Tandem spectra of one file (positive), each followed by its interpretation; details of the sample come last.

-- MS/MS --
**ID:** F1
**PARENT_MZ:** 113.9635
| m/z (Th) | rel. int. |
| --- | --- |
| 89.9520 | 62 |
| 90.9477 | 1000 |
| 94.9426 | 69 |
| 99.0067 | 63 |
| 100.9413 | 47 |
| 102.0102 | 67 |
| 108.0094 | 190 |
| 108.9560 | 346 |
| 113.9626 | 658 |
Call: Likely inorganic or metal-containing ion. (p = 0.80). RT 767 s.

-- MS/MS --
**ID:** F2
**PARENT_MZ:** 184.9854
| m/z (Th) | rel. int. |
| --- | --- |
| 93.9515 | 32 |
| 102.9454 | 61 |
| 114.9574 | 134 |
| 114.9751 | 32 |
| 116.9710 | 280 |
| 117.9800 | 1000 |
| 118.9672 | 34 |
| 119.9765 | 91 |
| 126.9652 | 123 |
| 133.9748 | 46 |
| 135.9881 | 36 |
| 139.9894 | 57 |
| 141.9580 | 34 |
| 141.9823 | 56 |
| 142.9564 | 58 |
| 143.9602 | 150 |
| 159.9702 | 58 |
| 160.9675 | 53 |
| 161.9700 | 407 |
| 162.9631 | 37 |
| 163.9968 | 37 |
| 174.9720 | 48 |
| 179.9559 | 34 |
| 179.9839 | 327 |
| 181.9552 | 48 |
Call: Likely inorganic or metal-containing ion. (p = 0.80). RT 769 s.

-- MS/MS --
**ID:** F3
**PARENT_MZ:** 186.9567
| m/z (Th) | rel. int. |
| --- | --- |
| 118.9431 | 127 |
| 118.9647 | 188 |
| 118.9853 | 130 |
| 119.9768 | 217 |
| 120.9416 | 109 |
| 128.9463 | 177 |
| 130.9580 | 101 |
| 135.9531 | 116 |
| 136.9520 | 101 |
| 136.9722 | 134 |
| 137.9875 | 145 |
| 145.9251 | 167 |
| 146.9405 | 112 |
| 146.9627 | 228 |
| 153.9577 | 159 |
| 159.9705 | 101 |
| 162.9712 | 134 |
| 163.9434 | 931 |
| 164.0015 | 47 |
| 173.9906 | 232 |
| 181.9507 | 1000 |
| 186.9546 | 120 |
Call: Likely inorganic or metal-containing ion. (p = 0.65). RT 766 s.

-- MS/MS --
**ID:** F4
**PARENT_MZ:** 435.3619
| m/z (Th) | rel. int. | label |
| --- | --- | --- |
| 90.0063 | 35 |  |
| 98.9841 | 1000 | H4O4P+ |
| 116.9958 | 118 |  |
| 173.0942 | 70 |  |
| 178.1609 | 48 |  |
| 227.1954 | 58 |  |
| 275.2635 | 70 |  |
| 283.2611 | 124 |  |
| 290.2400 | 31 |  |
| 297.2057 | 41 |  |
Call: Tentatively Tris(2-ethylhexyl)phosphate, CCCCC(CC)COP(=O)(OCC(CC)CCCC)OCC(CC)CCCC (C24H51O4P, [M+H]+). A better scan would help confirm this. (p = 0.51). RT 717 s.
Structure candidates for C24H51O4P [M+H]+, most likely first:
  Tris(2-ethylhexyl)phosphate, CCCCC(CC)COP(=O)(OCC(CC)CCCC)OCC(CC)CCCC, p=0.51
  trioctyl phosphate, CCCCCCCCOP(=O)(OCCCCCCCC)OCCCCCCCC, p=0.03
  didodecyl hydrogen phosphate, CCCCCCCCCCCCOP(=O)(O)OCCCCCCCCCCCC, p=0.03
  other, p=0.43

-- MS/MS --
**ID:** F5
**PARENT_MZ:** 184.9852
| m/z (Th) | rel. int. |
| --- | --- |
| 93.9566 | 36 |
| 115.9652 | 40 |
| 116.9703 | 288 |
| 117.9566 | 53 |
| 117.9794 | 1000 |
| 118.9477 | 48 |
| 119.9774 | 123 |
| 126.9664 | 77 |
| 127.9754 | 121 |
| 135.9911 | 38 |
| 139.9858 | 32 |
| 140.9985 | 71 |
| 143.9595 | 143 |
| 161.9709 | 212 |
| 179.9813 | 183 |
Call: Likely inorganic or metal-containing ion. (p = 0.80). RT 771 s.

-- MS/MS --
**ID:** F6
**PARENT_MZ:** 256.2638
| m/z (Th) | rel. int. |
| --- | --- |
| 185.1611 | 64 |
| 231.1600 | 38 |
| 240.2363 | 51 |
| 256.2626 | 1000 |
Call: Ion formula probably C16H34NO+. RT 722 s.

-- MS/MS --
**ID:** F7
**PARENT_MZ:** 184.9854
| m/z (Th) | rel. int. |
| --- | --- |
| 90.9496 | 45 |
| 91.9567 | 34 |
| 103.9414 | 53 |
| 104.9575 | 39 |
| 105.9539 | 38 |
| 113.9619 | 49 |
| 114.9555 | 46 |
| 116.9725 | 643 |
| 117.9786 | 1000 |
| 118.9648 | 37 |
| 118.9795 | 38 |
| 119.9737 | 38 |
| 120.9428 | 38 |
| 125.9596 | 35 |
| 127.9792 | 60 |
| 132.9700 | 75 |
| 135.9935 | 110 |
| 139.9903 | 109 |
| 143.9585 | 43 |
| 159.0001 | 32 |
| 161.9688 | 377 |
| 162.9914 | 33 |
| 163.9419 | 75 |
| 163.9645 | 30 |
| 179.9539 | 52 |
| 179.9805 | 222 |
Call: Likely inorganic or metal-containing ion. (p = 0.80). RT 770 s.

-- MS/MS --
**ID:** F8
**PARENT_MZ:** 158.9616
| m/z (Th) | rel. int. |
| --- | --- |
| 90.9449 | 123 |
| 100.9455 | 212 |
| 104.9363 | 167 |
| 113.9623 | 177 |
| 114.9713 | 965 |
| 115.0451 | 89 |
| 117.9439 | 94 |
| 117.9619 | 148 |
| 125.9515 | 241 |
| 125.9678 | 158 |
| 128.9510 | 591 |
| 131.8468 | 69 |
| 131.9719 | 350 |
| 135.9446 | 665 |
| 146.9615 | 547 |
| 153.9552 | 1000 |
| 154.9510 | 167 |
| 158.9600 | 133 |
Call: Likely inorganic or metal-containing ion. (p = 0.80). RT 765 s.

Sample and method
Source: Homo sapiens
Mass spectrometer: maXis
Extract: 90% ethanol
Material: feces (swab extract)
Data set: AMG 500 09202016
